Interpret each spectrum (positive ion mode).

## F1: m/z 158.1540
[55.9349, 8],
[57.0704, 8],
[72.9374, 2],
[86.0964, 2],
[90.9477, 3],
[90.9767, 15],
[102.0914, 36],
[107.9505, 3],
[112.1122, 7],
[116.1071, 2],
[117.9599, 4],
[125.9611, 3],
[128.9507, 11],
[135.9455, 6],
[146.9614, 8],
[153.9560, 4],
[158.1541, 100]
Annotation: C9H20NO+; most likely C9H19NO as [M+H]+. No structure assigned. It comes off at 6.6 min.

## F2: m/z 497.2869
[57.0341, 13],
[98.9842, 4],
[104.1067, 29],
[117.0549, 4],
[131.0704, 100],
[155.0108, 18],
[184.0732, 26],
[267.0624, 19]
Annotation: Tentative composition C23H46O9P+. It comes off at 6.5 min.

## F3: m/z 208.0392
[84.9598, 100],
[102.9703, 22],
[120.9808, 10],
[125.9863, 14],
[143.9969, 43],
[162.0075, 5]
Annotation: Probably not a sample metabolite as such: calcium adduct ion, CaC7H10N3O2+. It comes off at 6.6 min.

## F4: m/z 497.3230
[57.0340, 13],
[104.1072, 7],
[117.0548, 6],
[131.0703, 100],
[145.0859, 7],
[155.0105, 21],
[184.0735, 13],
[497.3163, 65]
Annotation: Low-mass fragments fit 145.0859 C7H13O3+, 131.0703 C6H11O3+, 117.0548 C5H9O3+, 104.1072 C5H14NO+, 57.0340 C3H5O+. It comes off at 6.6 min.

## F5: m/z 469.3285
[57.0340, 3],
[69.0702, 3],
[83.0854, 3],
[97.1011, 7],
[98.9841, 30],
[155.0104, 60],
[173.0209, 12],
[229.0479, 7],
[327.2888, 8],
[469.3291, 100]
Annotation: Tentative composition C23H50O7P+. It comes off at 6.5 min.

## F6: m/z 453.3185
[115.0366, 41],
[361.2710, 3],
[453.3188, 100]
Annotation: Fragment formulas: 361.2710 C21H38NaO3+, 115.0366 C3H8NaO3+. C24H46NaO6+; most likely C24H46O6 as [M+Na]+. No structure assigned. It comes off at 6.5 min.

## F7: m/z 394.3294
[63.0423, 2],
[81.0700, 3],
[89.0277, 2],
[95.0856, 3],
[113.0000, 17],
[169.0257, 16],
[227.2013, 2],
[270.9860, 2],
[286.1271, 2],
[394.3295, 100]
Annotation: Low-mass fragments fit 95.0856 C7H11+, 81.0700 C6H9+. It comes off at 6.6 min.

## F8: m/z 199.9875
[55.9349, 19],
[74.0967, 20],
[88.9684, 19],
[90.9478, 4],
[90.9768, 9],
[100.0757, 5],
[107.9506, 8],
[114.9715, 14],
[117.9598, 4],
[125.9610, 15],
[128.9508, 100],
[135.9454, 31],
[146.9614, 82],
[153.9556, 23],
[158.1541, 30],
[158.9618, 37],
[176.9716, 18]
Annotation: Reads as inorganic or metal-containing ion. It comes off at 6.6 min.
